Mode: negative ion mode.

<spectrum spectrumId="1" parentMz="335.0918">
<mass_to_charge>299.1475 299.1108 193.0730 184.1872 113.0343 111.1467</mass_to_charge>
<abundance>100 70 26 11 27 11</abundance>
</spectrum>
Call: Tentative composition C15H16ClN4O3-. The spectrum may be mixed. Observed at 2.2 min. Energy setting: 57.

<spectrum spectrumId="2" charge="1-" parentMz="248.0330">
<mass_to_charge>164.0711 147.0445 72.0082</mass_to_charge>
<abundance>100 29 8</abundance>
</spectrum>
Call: Ranked ion formulas (unconfirmed): C9H11ClNO5- (88% of fragment height). Observed at 2.3 min. Energy setting: 57.

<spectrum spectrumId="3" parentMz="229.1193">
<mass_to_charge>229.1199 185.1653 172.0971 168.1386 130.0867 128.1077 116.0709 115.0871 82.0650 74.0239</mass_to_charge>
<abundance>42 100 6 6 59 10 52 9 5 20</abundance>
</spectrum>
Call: Tentative composition C10H17N2O4-. Likely class: Carboxylic acids and derivatives. The spectrum may be mixed. Observed at 2.2 min. Energy setting: 57.
Peaks: 74.0239 C2H4NO2-; 82.0650 C5H8N-; 115.0871 C5H11N2O-; 116.0709 C5H10NO2-; 128.1077 C7H14NO-; 130.0867 C6H12NO2- loss of C4H5NO2; 172.0971 C8H14NO3- loss of C2H3NO; 229.1199 C10H17N2O4- (precursor)

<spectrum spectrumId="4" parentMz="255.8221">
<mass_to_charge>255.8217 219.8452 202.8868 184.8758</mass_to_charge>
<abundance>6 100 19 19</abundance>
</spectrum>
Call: Reads as inorganic or metal-containing ion. Observed at 2.2 min. Energy setting: 57.

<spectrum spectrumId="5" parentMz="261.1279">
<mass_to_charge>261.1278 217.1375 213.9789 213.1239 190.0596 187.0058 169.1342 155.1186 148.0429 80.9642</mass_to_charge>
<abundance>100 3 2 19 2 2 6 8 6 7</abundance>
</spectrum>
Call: Tentatively Leu-met, CSCCC(NC(=O)C(N)CC(C)C)C(=O)O or a related isomer (C11H22N2O3S, [M-H]-). Likely class: Carboxylic acids and derivatives. Observed at 2.2 min. Energy setting: 57.
Structure candidates for C11H22N2O3S [M-H]-, most likely first: H-Ile-Met-OH, CCC(C)C(N)C(=O)NC(CCSC)C(=O)O, p=0.18; Leu-met, CSCCC(NC(=O)C(N)CC(C)C)C(=O)O, p=0.18; not listed, p=0.64
Peaks: 80.9642 HO3S-; 148.0429 C5H10NO2S-; 155.1186 C8H15N2O-; 169.1342 C9H17N2O- loss of C2H4O2S; 213.1239 C10H17N2O3- loss of CH4S; 217.1375 C10H21N2OS- loss of CO2; 261.1278 C11H21N2O3S- (precursor)

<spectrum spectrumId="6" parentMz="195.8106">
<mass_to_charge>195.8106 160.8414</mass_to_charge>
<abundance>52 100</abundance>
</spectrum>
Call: Reads as inorganic or metal-containing ion. A better scan would help confirm this. Observed at 2.2 min. Energy setting: 57.

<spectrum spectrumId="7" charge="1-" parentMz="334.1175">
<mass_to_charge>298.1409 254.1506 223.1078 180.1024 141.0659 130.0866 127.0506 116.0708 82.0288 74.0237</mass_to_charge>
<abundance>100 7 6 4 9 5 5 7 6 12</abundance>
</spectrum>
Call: Likely formula C13H21N3O5 ([M+Cl]-, ion C13H21ClN3O5-). Observed at 2.2 min. Energy setting: 57.
Structure candidates for C13H21N3O5 [M+Cl]-, most likely first: CC(C)CC(NC(=O)C1CCC(=O)N1)C(=O)NCC(=O)O (in silico), p=0.14; CCC(C)C(NC(=O)C1CCC(=O)N1)C(=O)NCC(=O)O (in silico), p=0.05; not listed, p=0.81
Peaks: 74.0237 C2H4NO2-; 82.0288 C4H4NO-; 116.0708 C5H10NO2-; 127.0506 C5H7N2O2-; 130.0866 C6H12NO2-; 141.0659 C6H9N2O2-; 180.1024 C10H14NO2-; 254.1506 C12H20N3O3- loss of CHClO2; 298.1409 C13H20N3O5- loss of HCl

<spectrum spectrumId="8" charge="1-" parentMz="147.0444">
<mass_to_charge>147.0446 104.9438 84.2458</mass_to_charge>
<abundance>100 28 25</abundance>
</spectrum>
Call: Composition C9H7O2-; not identified further. May be an in-source fragment. Observed at 2.3 min. Energy setting: 57.

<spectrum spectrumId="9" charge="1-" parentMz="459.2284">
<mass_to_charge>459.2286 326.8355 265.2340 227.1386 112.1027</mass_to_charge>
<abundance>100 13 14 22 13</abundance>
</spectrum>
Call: Composition C20H35N4O6S-; not identified further. A better scan would help confirm this. Observed at 2.3 min. Energy setting: 57.

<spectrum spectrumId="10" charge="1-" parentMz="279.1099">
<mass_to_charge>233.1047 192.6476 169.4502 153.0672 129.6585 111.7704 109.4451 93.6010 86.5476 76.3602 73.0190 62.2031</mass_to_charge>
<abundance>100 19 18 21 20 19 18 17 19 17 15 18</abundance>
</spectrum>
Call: Composition C12H15N4O4-; not identified further. A better scan would help confirm this. Some main peaks are unassigned, so the spectrum may be mixed. Observed at 2.2 min. Energy setting: 57.

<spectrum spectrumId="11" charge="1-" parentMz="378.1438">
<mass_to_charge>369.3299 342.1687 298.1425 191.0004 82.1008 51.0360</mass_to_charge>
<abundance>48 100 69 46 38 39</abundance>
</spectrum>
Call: Composition C15H25ClN3O6-; not identified further. Another ion of the same compound would help confirm this. Observed at 2.2 min. Energy setting: 57.

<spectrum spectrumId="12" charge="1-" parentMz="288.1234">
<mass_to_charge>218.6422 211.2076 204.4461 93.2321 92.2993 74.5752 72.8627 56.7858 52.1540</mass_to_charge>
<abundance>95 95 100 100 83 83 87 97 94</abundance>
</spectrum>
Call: Composition C11H19ClN5O2-; not identified further. Another ion of the same compound would help confirm this. Some main peaks are unassigned, so the spectrum may be mixed. Observed at 2.2 min. Energy setting: 57.

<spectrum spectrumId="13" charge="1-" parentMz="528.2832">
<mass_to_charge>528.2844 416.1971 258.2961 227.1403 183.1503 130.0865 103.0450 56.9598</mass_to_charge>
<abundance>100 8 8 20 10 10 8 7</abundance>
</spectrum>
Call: Tentative composition C27H38N5O6-. Observed at 2.2 min. Energy setting: 57.
Structure candidates for C27H39N5O6 [M-H]-, most likely first: CCC(C)C(NC(=O)C1CCCN1C(=O)C(Cc1ccccc1)NC(=O)C1CCCN1C(=O)CN)C(=O)O, p=0.34; CCC(C)C(NC(=O)C1CCCN1C(=O)CNC(=O)C1CCCN1C(=O)C(N)Cc1ccccc1)C(=O)O, p=0.07; CC(C)CC(NC(=O)C1CCCN1C(=O)C(Cc1ccccc1)NC(=O)C1CCCN1C(=O)CN)C(=O)O, p=0.03; not listed, p=0.56
Peaks: 130.0865 C6H12NO2-; 183.1503 C10H19N2O-; 416.1971 C25H26N3O3-; 528.2844 C27H38N5O6- (precursor)

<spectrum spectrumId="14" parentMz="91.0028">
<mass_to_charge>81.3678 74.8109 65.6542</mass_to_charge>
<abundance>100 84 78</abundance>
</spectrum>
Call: Reads as inorganic or metal-containing ion. A better scan would help confirm this. Observed at 2.2 min. Energy setting: 57.

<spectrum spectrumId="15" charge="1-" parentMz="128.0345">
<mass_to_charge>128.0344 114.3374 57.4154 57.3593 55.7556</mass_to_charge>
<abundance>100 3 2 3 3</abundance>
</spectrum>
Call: Tentative composition C5H6NO3-. May be an in-source fragment. Observed at 2.2 min. Energy setting: 57.

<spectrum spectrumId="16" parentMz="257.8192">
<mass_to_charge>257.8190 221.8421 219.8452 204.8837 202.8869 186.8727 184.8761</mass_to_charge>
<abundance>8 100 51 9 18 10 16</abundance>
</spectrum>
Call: Reads as inorganic or metal-containing ion. Observed at 2.2 min. Energy setting: 57.

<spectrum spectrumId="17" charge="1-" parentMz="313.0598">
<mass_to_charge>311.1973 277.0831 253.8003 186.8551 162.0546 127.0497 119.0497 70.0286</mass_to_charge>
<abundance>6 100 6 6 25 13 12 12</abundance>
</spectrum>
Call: Likely formula C13H14N2O5 ([M+Cl]-, ion C13H14ClN2O5-). Likely class: Carboxylic acids and derivatives. Another ion of the same compound would help confirm this. Observed at 2.2 min. Energy setting: 57.
Peaks: 70.0286 C3H4NO-; 119.0497 C8H7O-; 127.0497 C5H7N2O2-; 162.0546 C9H8NO2-; 277.0831 C13H13N2O5- loss of HCl

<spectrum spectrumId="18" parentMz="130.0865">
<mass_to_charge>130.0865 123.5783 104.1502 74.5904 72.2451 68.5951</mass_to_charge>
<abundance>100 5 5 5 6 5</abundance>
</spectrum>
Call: Tentative composition C6H12NO2-. A better scan would help confirm this. Observed at 2.2 min. Energy setting: 57.

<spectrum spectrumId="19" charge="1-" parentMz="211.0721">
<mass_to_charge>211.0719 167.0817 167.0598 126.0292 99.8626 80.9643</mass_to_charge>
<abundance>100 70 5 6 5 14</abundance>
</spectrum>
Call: Likely formula C9H12N2O4 ([M-H]-, ion C9H11N2O4-). A better scan would help confirm this. Observed at 2.3 min. Energy setting: 57.
Peaks: 167.0817 C8H11N2O2- loss of CO2; 211.0719 C9H11N2O4- (precursor)

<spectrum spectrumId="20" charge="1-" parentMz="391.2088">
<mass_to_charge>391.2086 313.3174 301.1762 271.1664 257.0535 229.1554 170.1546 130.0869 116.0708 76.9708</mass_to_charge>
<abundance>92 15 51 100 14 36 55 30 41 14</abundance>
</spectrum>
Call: Mass differences fit C6H10O5 to 229.1554. Ranked ion formulas (unconfirmed): C17H31N2O8- (79% of fragment height). Observed at 2.2 min. Energy setting: 57.

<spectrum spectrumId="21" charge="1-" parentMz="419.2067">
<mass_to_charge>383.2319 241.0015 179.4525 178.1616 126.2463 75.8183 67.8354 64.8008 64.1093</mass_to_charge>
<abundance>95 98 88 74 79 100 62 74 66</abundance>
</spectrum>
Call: Composition C18H32ClN4O5-; not identified further. Another ion of the same compound would help confirm this. Some main peaks are unassigned, so the spectrum may be mixed. Observed at 2.3 min. Energy setting: 57.

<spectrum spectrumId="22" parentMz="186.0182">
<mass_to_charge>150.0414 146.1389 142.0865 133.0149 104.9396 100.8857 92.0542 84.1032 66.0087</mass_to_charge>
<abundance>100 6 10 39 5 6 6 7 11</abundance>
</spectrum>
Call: Likely guanine, Nc1nc(O)c2[nH]cnc2n1 (C5H5N5O, [M+Cl]-). Observed at 2.2 min. Energy setting: 57.
Structure candidates for C5H5N5O [M+Cl]-, most likely first: guanine, Nc1nc(O)c2[nH]cnc2n1, p=0.85; not listed, p=0.15
Peaks: 150.0414 C5H4N5O- loss of HCl

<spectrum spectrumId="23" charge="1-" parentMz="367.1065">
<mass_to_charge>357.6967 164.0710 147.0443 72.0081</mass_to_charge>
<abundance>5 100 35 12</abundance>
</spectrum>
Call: Tentative composition C17H19O9-. A better scan would help confirm this. Some main peaks are unassigned, so the spectrum may be mixed. Observed at 2.3 min. Energy setting: 57.

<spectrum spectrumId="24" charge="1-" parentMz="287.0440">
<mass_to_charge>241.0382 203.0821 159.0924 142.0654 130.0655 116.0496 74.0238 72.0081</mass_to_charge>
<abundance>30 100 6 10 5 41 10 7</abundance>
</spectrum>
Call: Mass differences fit CH2O2 to 241.0382. Ranked ion formulas (unconfirmed): C11H12ClN2O5- (89% of fragment height). Observed at 2.3 min. Energy setting: 57.

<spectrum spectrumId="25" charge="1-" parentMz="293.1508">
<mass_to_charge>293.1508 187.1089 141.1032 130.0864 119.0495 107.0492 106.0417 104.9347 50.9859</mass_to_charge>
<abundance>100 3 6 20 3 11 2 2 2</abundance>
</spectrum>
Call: Tentatively H-Tyr-Leu-OH, CC(C)CC(NC(=O)C(N)Cc1ccc(O)cc1)C(=O)O or a related isomer (C15H22N2O4, [M-H]-). Likely class: Carboxylic acids and derivatives. Observed at 2.2 min. Energy setting: 57.
Structure candidates for C15H22N2O4 [M-H]-, most likely first: H-Tyr-Leu-OH, CC(C)CC(NC(=O)C(N)Cc1ccc(O)cc1)C(=O)O, p=0.54; H-Tyr-Ile-OH, CCC(C)C(NC(=O)C(N)Cc1ccc(O)cc1)C(=O)O, p=0.34; not listed, p=0.12
Peaks: 107.0492 C7H7O-; 119.0495 C8H7O-; 130.0864 C6H12NO2-; 141.1032 C7H13N2O-; 187.1089 C8H15N2O3-; 293.1508 C15H21N2O4- (precursor)

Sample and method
Mass spectrometer: Thermo Q Exactive HF hybrid Orbitrap
Run type: medium control
Medium: Brain Heart Infusion
Dose: 20 µM
Treatment: Nadolol
Material: bacterial growth medium
Study: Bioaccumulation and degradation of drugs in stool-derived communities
